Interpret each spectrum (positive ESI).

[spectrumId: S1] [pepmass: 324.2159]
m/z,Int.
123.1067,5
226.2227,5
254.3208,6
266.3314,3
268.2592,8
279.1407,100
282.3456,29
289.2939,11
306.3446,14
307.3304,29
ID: Ion formula probably C18H30NO4+. Some main peaks are unassigned, so the spectrum may be mixed. tR 2000 s.

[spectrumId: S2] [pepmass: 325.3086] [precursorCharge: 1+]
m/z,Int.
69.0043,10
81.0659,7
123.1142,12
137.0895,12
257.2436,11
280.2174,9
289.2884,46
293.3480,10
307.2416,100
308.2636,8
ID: Ion formula probably C21H41O2+. tR 2062 s.

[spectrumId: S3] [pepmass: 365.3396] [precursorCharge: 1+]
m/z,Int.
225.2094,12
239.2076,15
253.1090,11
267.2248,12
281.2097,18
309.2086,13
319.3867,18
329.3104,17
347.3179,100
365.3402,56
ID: The ion is C24H45O2+. This scan alone may not settle the call. Some main peaks are unassigned, so the spectrum may be mixed. tR 2037 s.

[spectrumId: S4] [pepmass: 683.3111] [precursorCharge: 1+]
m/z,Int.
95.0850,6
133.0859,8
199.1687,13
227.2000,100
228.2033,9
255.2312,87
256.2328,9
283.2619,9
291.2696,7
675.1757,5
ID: Fragments with one fitting formula: 133.0859 C6H13O3+, 95.0850 C7H11+. No confident formula. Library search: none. tR 2002 s.

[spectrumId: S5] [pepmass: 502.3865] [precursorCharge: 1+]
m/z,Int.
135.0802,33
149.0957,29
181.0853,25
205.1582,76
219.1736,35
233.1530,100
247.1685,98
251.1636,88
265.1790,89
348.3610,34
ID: Formula candidates: C31H52NO4+ (score 0.88, explains 96%). If C31H52NO4+: fragments: 348.3610 C24H46N+, 265.1790 C16H25O3+, 251.1636 C15H23O3+, 247.1685 C16H23O2+, 233.1530 C15H21O2+, 219.1736 C15H23O+, 205.1582 C14H21O+, 181.0853 C10H13O3+, 149.0957 C10H13O+, 135.0802 C9H11O+. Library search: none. tR 2081 s.

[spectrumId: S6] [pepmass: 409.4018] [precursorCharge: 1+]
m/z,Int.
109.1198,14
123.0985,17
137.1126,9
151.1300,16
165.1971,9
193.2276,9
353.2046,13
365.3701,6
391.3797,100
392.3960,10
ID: The ion is C27H53O2+. This scan alone may not settle the call. Some main peaks are unassigned, so the spectrum may be mixed. tR 2086 s.

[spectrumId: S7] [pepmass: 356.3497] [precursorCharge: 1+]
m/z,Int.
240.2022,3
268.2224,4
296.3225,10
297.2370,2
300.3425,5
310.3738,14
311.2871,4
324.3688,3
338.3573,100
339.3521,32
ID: Ion formula probably C22H46NO2+. This scan alone may not settle the call. tR 2048 s.

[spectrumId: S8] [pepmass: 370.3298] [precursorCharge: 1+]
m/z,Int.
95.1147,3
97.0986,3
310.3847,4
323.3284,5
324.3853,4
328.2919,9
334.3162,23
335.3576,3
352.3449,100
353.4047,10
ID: Ion formula probably C22H44NO3+. Some main peaks are unassigned, so the spectrum may be mixed. tR 1990 s.

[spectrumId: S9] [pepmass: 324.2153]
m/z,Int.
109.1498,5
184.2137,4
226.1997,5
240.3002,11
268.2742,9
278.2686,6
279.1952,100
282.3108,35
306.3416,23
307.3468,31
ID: The ion is C18H30NO4+. tR 2063 s.

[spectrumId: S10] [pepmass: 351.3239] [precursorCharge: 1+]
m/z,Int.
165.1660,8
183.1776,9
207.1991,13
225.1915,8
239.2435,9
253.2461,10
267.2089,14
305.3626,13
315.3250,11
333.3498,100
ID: The ion is C23H43O2+. This scan alone may not settle the call. Some main peaks are unassigned, so the spectrum may be mixed. tR 2074 s.

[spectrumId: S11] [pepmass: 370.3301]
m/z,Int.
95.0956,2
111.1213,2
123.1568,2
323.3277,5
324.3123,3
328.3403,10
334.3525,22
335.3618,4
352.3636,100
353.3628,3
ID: Ion formula probably C22H44NO3+. This scan alone may not settle the call. Some main peaks are unassigned, so the spectrum may be mixed. tR 2061 s.

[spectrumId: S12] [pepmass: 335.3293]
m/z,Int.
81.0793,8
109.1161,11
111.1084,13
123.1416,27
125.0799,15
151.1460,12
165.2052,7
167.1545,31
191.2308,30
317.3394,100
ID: The ion is C23H43O+. This scan alone may not settle the call. Some main peaks are unassigned, so the spectrum may be mixed. tR 2078 s.

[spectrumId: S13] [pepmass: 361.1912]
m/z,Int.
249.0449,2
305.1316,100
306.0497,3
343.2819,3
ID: Ion formula probably C21H30O3P+. This scan alone may not settle the call. tR 2096 s.

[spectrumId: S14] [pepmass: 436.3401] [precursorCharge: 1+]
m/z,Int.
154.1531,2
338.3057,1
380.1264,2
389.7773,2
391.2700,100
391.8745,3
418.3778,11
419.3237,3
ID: The ion is C26H46NO4+. tR 2108 s.

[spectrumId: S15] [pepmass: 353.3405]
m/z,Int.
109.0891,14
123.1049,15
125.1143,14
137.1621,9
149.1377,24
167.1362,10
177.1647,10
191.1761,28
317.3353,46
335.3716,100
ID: The ion is C23H45O2+. This scan alone may not settle the call. Some main peaks are unassigned, so the spectrum may be mixed. tR 2045 s.

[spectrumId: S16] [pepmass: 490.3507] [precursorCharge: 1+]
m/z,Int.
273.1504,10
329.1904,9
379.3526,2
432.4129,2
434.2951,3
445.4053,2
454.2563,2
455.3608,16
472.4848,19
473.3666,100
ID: Ion formula probably C29H48NO5+. This scan alone may not settle the call. Some main peaks are unassigned, so the spectrum may be mixed. tR 2027 s.

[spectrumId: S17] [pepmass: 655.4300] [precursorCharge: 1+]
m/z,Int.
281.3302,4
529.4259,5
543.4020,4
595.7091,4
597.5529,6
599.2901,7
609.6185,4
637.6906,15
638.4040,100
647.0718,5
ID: Neutral losses: NH3 to 638.4040. Formula candidates: C38H59N2O7+ (score 0.37, explains 39%). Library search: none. tR 2035 s.

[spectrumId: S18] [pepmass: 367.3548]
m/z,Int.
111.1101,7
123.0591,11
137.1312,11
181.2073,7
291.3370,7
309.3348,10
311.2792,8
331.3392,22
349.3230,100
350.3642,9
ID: The ion is C24H47O2+. This scan alone may not settle the call. Some main peaks are unassigned, so the spectrum may be mixed. tR 2077 s.

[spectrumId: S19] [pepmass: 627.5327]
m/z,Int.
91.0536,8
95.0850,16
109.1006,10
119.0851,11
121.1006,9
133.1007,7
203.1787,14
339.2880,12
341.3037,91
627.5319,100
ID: Ion formula probably C41H71O4+. Likely class: Glycerolipids. tR 2115 s.
Peak formulas, by exact mass: 627.5319 = precursor; 341.3037 = C21H41O3+; 339.2880 = C21H39O3+; 203.1787 = C15H23+; 133.1007 = C10H13+; 121.1006 = C9H13+; 119.0851 = C9H11+; 109.1006 = C8H13+; 95.0850 = C7H11+; 91.0536 = C7H7+

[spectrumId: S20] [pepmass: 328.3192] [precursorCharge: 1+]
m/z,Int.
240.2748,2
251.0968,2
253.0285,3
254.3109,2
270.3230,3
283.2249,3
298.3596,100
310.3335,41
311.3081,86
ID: The ion is C20H42NO2+. tR 2022 s.

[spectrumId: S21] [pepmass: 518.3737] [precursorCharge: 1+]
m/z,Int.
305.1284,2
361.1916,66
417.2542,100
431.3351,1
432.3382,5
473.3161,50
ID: Neutral losses: C2H7N to 473.3161. Formula candidates: C31H53NO3P+ (score 0.24, explains 96%). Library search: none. tR 2099 s.

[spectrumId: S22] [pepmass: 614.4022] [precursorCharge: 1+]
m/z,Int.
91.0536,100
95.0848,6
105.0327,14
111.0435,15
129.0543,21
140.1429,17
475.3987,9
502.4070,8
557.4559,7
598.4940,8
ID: Ion formula probably C36H56NO7+. tR 2046 s.
Chance of each structure for C36H52O7 [M+NH4]+: CC(C)CCCCCCCCCCCCC(=O)OCC(O)C1OC(c2ccccc2)OC2COC(c3ccccc3)OC21 (7%); CCCCCCCCCCCCCCCC(=O)OCC(O)C1OC(c2ccccc2)OC2COC(c3ccccc3)OC21 (5%); something else (88%)
Peak formulas, by exact mass: 129.0543 = C6H9O3+; 111.0435 = C6H7O2+; 105.0327 = C7H5O+; 95.0848 = C7H11+; 91.0536 = C7H7+

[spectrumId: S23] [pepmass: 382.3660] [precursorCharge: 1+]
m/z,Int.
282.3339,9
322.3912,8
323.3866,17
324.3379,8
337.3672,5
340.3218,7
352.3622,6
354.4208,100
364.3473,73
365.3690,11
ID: Ion formula probably C24H48NO2+. Some main peaks are unassigned, so the spectrum may be mixed. tR 2121 s.

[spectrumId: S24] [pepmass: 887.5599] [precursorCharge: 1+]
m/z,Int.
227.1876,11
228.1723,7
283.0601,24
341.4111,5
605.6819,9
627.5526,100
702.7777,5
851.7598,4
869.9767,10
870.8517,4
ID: Tentatively the lipid PI 38:4 (C47H83O13P, [M+H]+). This scan alone may not settle the call. tR 2055 s.
Peak formulas, by exact mass: 627.5526 = C38H75O6+; 283.0601 = C16H11O5+

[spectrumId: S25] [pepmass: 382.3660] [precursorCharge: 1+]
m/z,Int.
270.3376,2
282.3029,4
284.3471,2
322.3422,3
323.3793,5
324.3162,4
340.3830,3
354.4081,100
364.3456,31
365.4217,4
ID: The ion is C24H48NO2+. This scan alone may not settle the call. Some main peaks are unassigned, so the spectrum may be mixed. tR 2053 s.

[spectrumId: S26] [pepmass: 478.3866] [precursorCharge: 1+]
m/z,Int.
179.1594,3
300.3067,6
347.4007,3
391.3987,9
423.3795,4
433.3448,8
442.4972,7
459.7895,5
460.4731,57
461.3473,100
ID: Ion formula probably C29H52NO4+. tR 2013 s.

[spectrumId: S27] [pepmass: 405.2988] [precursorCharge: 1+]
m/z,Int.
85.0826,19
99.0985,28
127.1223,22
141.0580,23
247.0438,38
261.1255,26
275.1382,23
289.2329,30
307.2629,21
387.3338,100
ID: The ion is C25H41O4+. This scan alone may not settle the call. Some main peaks are unassigned, so the spectrum may be mixed. tR 1992 s.

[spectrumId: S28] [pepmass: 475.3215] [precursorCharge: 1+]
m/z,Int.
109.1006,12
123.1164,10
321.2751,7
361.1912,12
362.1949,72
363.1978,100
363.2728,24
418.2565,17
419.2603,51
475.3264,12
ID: Neutral losses: C4H8 to 419.2603. Fragments with one fitting formula: 123.1164 C9H15+, 109.1006 C8H13+. No confident formula. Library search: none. tR 2106 s.

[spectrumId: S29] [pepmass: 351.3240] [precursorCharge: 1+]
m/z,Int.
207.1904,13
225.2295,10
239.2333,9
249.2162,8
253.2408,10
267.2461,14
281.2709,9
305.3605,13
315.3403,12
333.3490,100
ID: The ion is C23H43O2+. This scan alone may not settle the call. Some main peaks are unassigned, so the spectrum may be mixed. tR 2011 s.

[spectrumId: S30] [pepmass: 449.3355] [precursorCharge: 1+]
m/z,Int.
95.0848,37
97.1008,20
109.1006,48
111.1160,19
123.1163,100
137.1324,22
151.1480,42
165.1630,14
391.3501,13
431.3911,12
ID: Fragments with one fitting formula: 165.1630 C12H21+, 151.1480 C11H19+, 137.1324 C10H17+, 123.1163 C9H15+, 111.1160 C8H15+, 109.1006 C8H13+, 97.1008 C7H13+, 95.0848 C7H11+. No confident formula. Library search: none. tR 2033 s.

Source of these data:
Organism: Homo sapiens
Mass spectrometer: LTQ Orbitrap Velos
Method: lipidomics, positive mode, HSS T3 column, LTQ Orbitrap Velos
Extract: MPLEx chloroform phase (lipids)
Material: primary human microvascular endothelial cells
Time: 0 h
Treatment: icMERS-CoV infection
Project: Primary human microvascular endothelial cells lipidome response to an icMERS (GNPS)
Tags: omics, lipidomics, MERS-CoV
